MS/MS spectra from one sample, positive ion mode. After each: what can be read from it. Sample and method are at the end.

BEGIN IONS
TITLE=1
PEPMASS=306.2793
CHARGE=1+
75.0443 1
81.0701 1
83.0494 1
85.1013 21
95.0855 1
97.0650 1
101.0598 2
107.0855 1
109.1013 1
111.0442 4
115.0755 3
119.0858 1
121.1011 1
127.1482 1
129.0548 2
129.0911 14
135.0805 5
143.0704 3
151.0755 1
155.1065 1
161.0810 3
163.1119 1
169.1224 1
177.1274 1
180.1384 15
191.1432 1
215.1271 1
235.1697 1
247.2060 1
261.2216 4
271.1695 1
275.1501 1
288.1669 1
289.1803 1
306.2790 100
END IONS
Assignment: C20H36NO+; most likely C20H35NO as [M+H]+. No structure assigned. Confidence 0.76. tR 553 s.
Assigned peaks: m/z 306.2790 C20H36NO+ (precursor); m/z 261.2216 C18H29O+; m/z 247.2060 C17H27O+; m/z 191.1432 C13H19O+; m/z 180.1384 C11H18NO+; m/z 177.1274 C12H17O+; m/z 135.0805 C9H11O+; m/z 127.1482 C9H19+; m/z 107.0855 C8H11+; m/z 95.0855 C7H11+; m/z 85.1013 C6H13+

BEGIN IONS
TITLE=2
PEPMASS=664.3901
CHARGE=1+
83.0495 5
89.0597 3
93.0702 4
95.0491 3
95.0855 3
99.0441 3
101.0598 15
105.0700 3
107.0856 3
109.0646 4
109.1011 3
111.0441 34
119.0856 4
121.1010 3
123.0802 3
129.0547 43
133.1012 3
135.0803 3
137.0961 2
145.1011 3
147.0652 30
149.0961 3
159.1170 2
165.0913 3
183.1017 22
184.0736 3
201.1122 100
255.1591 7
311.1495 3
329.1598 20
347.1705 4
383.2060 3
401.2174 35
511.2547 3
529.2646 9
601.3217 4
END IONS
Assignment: C32H58NO13+; most likely C32H54O13 as [M+NH4]+. No structure assigned. Confidence 0.70. tR 561 s.
Assigned peaks: m/z 601.3217 C30H49O12+; m/z 401.2174 C20H33O8+; m/z 329.1598 C16H25O7+; m/z 255.1591 C14H23O4+; m/z 201.1122 C10H17O4+; m/z 183.1017 C10H15O3+; m/z 147.0652 C6H11O4+; m/z 129.0547 C6H9O3+; m/z 111.0441 C6H7O2+; m/z 101.0598 C5H9O2+; m/z 83.0495 C5H7O+

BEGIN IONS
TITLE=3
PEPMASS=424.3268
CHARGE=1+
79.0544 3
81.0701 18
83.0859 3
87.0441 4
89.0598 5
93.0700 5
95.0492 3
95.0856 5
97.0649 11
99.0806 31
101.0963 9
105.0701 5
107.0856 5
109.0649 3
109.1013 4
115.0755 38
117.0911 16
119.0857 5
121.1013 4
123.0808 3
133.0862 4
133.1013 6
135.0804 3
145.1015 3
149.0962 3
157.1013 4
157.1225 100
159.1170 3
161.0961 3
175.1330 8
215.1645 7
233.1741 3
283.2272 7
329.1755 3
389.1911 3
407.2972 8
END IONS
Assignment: [M+NH4]+ of C21H42O7; a weak lead is C=CCOCC(C)OCC(C)OCC(C)OCC(C)OCC(C)OCC(C)O or something close to it. Class: Organooxygen compounds. Confidence 0.50. tR 560 s.
Possible structures for C21H42O7 [M+NH4]+ (probability): C=CCOCC(C)OCC(C)OCC(C)OCC(C)OCC(C)OCC(C)O: 0.41; not listed: 0.59
Assigned peaks: m/z 215.1645 C12H23O3+; m/z 175.1330 C9H19O3+; m/z 157.1225 C9H17O2+; m/z 133.1013 C10H13+; m/z 121.1013 C9H13+; m/z 119.0857 C9H11+; m/z 117.0911 C6H13O2+; m/z 115.0755 C6H11O2+; m/z 109.1013 C8H13+; m/z 107.0856 C8H11+; m/z 105.0701 C8H9+; m/z 101.0963 C6H13O+; m/z 99.0806 C6H11O+; m/z 97.0649 C6H9O+; m/z 95.0856 C7H11+; m/z 93.0700 C7H9+; m/z 89.0598 C4H9O2+; m/z 81.0701 C6H9+

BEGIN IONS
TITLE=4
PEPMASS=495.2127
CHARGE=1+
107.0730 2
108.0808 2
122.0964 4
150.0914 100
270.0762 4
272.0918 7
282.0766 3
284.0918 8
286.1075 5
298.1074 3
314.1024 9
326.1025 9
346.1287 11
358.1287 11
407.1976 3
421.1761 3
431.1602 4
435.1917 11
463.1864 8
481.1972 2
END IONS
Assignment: C27H31N2O7+; most likely C27H30N2O7 as [M+H]+. No structure assigned. Confidence 0.84. tR 561 s.
Assigned peaks: m/z 463.1864 C26H27N2O6+; m/z 435.1917 C25H27N2O5+; m/z 431.1602 C25H23N2O5+; m/z 358.1287 C19H20NO6+; m/z 346.1287 C18H20NO6+; m/z 326.1025 C18H16NO5+; m/z 314.1024 C17H16NO5+; m/z 286.1075 C16H16NO4+; m/z 284.0918 C16H14NO4+; m/z 272.0918 C15H14NO4+; m/z 270.0762 C15H12NO4+; m/z 150.0914 C9H12NO+; m/z 122.0964 C8H12N+

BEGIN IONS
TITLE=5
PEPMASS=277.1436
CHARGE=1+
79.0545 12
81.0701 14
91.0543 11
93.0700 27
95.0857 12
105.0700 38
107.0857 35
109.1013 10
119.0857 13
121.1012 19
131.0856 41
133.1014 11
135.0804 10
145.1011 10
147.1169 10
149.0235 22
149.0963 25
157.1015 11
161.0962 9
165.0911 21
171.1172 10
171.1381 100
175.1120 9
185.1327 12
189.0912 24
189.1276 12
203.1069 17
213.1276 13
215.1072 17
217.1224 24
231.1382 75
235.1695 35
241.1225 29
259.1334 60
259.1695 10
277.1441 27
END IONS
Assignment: Ion formula C16H21O4+; adduct and structure open. Confidence 1.00. tR 553 s.
Assigned peaks: m/z 277.1441 C16H21O4+ (precursor); m/z 259.1334 C16H19O3+; m/z 241.1225 C16H17O2+; m/z 231.1382 C15H19O2+; m/z 217.1224 C14H17O2+; m/z 215.1072 C14H15O2+; m/z 213.1276 C15H17O+; m/z 203.1069 C13H15O2+; m/z 189.1276 C13H17O+; m/z 189.0912 C12H13O2+; m/z 185.1327 C14H17+; m/z 175.1120 C12H15O+; m/z 171.1172 C13H15+; m/z 165.0911 C10H13O2+; m/z 161.0962 C11H13O+; m/z 157.1015 C12H13+; m/z 149.0963 C10H13O+; m/z 149.0235 C8H5O3+; m/z 147.1169 C11H15+; m/z 145.1011 C11H13+; m/z 135.0804 C9H11O+; m/z 133.1014 C10H13+; m/z 131.0856 C10H11+; m/z 121.1012 C9H13+; m/z 119.0857 C9H11+; m/z 109.1013 C8H13+; m/z 107.0857 C8H11+; m/z 105.0700 C8H9+; m/z 95.0857 C7H11+; m/z 93.0700 C7H9+; m/z 91.0543 C7H7+; m/z 81.0701 C6H9+; m/z 79.0545 C6H7+

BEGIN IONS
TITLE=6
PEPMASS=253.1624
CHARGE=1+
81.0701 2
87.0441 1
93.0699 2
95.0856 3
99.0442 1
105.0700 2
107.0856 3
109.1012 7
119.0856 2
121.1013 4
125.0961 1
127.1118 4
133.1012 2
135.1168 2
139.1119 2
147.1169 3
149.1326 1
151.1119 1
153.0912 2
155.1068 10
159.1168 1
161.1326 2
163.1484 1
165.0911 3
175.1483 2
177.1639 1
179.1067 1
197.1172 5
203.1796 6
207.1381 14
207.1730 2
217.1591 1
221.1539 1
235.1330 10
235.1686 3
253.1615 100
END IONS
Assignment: Ion formula probably C15H25OS+. This ion alone may not settle the call. tR 555 s.

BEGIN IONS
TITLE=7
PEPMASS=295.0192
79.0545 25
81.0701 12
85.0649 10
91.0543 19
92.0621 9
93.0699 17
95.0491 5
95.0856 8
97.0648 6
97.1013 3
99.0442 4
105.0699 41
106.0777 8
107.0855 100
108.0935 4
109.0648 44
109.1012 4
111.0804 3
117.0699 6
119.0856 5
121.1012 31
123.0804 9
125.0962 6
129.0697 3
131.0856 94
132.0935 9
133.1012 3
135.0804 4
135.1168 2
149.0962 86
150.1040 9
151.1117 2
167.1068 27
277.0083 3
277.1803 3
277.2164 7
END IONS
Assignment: Low-mass fragments fit 93.0699 C7H9+, 91.0543 C7H7+, 85.0649 C5H9O+, 81.0701 C6H9+, 79.0545 C6H7+. Commonly read as 91.0543 (benzyl or tropylium), though other structures fit. tR 556 s.

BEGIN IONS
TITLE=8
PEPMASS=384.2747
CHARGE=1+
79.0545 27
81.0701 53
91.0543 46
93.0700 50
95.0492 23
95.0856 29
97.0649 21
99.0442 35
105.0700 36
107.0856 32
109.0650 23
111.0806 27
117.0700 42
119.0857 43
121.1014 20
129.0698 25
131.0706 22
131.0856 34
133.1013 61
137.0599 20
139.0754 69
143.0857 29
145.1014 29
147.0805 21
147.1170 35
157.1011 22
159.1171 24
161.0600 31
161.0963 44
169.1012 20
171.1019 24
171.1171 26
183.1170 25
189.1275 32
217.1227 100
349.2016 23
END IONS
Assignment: C21H38NO5+; most likely C21H34O5 as [M+NH4]+. No structure assigned. Confidence 0.86. tR 554 s.
Assigned peaks: m/z 189.1275 C13H17O+; m/z 183.1170 C14H15+; m/z 171.1171 C13H15+; m/z 171.1019 C9H15O3+; m/z 169.1012 C13H13+; m/z 161.0963 C11H13O+; m/z 161.0600 C10H9O2+; m/z 159.1171 C12H15+; m/z 157.1011 C12H13+; m/z 147.1170 C11H15+; m/z 147.0805 C10H11O+; m/z 145.1014 C11H13+; m/z 143.0857 C11H11+; m/z 139.0754 C8H11O2+; m/z 137.0599 C8H9O2+; m/z 133.1013 C10H13+; m/z 131.0856 C10H11+; m/z 131.0706 C6H11O3+; m/z 129.0698 C10H9+; m/z 121.1014 C9H13+; m/z 119.0857 C9H11+; m/z 117.0700 C9H9+; m/z 111.0806 C7H11O+; m/z 109.0650 C7H9O+; m/z 107.0856 C8H11+; m/z 105.0700 C8H9+; m/z 99.0442 C5H7O2+; m/z 97.0649 C6H9O+; m/z 95.0856 C7H11+; m/z 95.0492 C6H7O+; m/z 93.0700 C7H9+; m/z 91.0543 C7H7+; m/z 81.0701 C6H9+; m/z 79.0545 C6H7+

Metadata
Source given for the study: environmental samples
MS platform: Q Exactive
Study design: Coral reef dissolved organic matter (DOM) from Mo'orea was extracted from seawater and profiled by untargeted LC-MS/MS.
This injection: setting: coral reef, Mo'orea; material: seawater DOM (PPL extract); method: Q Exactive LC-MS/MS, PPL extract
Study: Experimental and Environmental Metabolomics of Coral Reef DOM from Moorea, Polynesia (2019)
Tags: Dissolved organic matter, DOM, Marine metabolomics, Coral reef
